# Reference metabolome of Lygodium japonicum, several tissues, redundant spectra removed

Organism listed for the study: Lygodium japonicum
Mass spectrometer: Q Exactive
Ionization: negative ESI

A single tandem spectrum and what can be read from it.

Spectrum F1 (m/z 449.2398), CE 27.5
(57.0345, 0.03)(C3H5O-) (59.0139, 0.20)(C2H3O2-) (71.0138, 0.11)(C3H3O2-) (73.0294, 0.02)(C3H5O2-) (85.0296, 0.05)(C4H5O2-) (89.0246, 0.08)(C3H5O3-) (93.0347, 0.07)(C6H5O-) (101.0245, 0.09)(C4H5O3-) (113.0246, 0.05)(C5H5O3-) (117.0349, 0.05)(C8H5O-) (145.0297, 0.15)(C9H5O2-) (146.0331, 0.11) (173.0458, 0.05)(C7H9O5-) (191.0563, 0.10)(C7H11O6-) (223.1704, 0.06)(C14H23O2-) (269.1760, 0.18)(C15H25O4-) (287.1869, 0.05)(C15H27O5-) (449.2393, 1.00)(C21H37O10- precursor)
What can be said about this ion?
Ion C21H37O10-, likely [M-H]- of C21H38O10; structure open.
Structure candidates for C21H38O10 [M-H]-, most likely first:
- Atractyloside B, CC(C)(OC1OC(CO)C(O)C(O)C1O)C1CCC(O)(CO)C2CC(O)C(C)(O)C2C1: 32%
- not listed: 68%
